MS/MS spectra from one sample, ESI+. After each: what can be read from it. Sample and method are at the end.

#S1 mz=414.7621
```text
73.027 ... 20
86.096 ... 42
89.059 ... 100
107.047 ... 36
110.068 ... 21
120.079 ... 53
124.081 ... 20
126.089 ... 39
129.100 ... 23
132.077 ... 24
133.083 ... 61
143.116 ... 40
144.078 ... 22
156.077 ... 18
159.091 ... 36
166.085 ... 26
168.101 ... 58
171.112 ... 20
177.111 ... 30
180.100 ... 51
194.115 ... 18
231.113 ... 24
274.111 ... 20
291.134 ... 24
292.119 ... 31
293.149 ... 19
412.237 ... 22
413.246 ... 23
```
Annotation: By mass alone: 120.079 C8H10N+, 89.059 C4H9O2+, 86.096 C5H12N+, 73.027 C3H5O2+. Often a marker: 120.079 (phenylalanine immonium), 89.059 (polyethylene glycol unit), 86.096 (leucine or isoleucine immonium); isomers are possible. Retention 202 s.

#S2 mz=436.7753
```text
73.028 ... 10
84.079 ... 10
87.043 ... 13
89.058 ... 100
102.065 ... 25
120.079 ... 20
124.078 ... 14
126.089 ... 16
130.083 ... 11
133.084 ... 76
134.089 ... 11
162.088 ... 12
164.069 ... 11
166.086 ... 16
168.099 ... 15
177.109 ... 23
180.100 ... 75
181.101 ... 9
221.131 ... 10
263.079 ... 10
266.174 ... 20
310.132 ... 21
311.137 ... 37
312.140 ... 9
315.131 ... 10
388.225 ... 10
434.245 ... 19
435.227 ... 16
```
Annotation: By mass alone: 89.058 C4H9O2+, 87.043 C4H7O2+, 84.079 C5H10N+, 73.028 C3H5O2+. Often a marker: 89.058 (polyethylene glycol unit); isomers are possible. Retention 202 s.

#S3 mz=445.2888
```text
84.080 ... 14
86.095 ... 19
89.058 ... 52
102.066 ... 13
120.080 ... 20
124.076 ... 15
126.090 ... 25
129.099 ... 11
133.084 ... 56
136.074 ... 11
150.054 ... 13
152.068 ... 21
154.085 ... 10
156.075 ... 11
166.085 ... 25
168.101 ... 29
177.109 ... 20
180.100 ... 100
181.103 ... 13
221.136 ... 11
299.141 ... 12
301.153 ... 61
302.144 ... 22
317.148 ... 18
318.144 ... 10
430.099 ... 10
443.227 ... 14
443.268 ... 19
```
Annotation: By mass alone: 120.080 C8H10N+, 89.058 C4H9O2+, 86.095 C5H12N+, 84.080 C5H10N+. Often a marker: 120.080 (phenylalanine immonium), 89.058 (polyethylene glycol unit), 86.095 (leucine or isoleucine immonium); isomers are possible. Retention 203 s.

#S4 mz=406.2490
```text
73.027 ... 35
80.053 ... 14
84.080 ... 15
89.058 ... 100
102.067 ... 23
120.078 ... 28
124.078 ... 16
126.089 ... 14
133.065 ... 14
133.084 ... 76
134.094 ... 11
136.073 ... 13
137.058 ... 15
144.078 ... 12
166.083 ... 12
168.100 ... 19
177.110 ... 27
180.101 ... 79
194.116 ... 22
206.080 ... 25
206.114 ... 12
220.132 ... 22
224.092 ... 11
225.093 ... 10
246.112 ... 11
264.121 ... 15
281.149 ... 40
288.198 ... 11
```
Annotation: By mass alone: 89.058 C4H9O2+, 84.080 C5H10N+, 73.027 C3H5O2+. Often a marker: 89.058 (polyethylene glycol unit), 84.080 (lysine or pipecolate immonium); isomers are possible. Retention 200 s.

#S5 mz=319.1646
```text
106.062 ... 9
108.078 ... 22 = C7H10N+
123.042 ... 12 = C7H7O2+ (loss of C10H16N2O2)
124.073 ... 15 = C7H10NO+ (loss of C10H13NO3)
132.079 ... 8 = C9H10N+ (loss of C8H13NO4)
133.063 ... 11 = C9H9O+ (loss of C8H14N2O3)
134.059 ... 22 = C8H8NO+ (loss of C9H15NO3)
135.065 ... 13 = C5H11O4+ (loss of C12H12N2)
136.075 ... 11 = C8H10NO+ (loss of C9H13NO3)
138.089 ... 22 = C8H12NO+ (loss of C9H11NO3)
148.074 ... 100 = C9H10NO+ (loss of C8H13NO3)
149.078 ... 16
162.091 ... 8 = C10H12NO+ (loss of C7H11NO3)
166.084 ... 70 = C9H12NO2+ (loss of C8H11NO2)
167.088 ... 7
168.100 ... 10 = C9H14NO2+ (loss of C8H9NO2)
176.069 ... 20 = C10H10NO2+ (loss of C7H13NO2)
180.099 ... 23 = C10H14NO2+ (loss of C7H9NO2)
194.079 ... 67 = C10H12NO3+ (loss of C7H11NO)
196.095 ... 16 = C10H14NO3+ (loss of C7H9NO)
216.099 ... 8 = C13H14NO2+ (loss of C4H9NO2)
230.117 ... 7
232.094 ... 18 = C13H14NO3+ (loss of C4H9NO)
244.132 ... 10 = C15H18NO2+ (loss of C2H5NO2)
259.143 ... 6 = C15H19N2O2+ (loss of C2H4O2)
276.119 ... 8 = C15H18NO4+ (loss of C2H5N)
276.158 ... 7 = C16H22NO3+ (loss of HNCO)
304.154 ... 7
```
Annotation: Ion formula probably C17H23N2O4+. Confidence 0.88. Retention 204 s.

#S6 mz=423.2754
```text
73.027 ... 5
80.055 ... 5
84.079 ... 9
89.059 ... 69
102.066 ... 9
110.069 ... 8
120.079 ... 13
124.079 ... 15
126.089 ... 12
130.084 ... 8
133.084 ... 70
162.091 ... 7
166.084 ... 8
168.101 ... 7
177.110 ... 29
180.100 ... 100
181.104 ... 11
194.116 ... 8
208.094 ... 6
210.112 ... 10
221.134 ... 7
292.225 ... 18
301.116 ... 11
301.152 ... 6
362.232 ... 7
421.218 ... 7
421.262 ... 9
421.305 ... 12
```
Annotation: By mass alone: 168.101 C9H14NO2+, 120.079 C8H10N+, 89.059 C4H9O2+, 84.079 C5H10N+, 73.027 C3H5O2+. Often a marker: 89.059 (polyethylene glycol unit); isomers are possible. Retention 200 s.

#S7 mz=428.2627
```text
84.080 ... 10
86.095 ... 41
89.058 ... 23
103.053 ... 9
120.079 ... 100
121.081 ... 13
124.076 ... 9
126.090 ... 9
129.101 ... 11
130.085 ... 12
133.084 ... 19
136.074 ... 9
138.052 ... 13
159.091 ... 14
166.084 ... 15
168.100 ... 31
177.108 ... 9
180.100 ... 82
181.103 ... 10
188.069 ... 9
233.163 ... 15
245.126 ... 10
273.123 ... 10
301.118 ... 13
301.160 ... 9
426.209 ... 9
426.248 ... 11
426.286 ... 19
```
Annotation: By mass alone: 89.058 C4H9O2+, 86.095 C5H12N+, 84.080 C5H10N+. Often a marker: 89.058 (polyethylene glycol unit), 86.095 (leucine or isoleucine immonium); isomers are possible. Retention 203 s.

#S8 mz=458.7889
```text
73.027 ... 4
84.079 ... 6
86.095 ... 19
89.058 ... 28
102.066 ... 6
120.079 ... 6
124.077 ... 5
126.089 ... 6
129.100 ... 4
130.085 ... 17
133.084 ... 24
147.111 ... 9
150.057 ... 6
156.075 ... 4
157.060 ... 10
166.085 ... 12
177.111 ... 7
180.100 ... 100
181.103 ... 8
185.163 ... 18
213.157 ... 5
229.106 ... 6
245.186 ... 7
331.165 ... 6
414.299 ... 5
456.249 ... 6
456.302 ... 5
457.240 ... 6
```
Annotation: By mass alone: 120.079 C8H10N+, 89.058 C4H9O2+, 86.095 C5H12N+, 84.079 C5H10N+. Often a marker: 89.058 (polyethylene glycol unit), 86.095 (leucine or isoleucine immonium); isomers are possible. Retention 204 s.

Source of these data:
Sample origin: Homo sapiens
MS platform: maXis
Method: positive polarity, maXis Q-TOF
Material: homogenized human fecal material
Project: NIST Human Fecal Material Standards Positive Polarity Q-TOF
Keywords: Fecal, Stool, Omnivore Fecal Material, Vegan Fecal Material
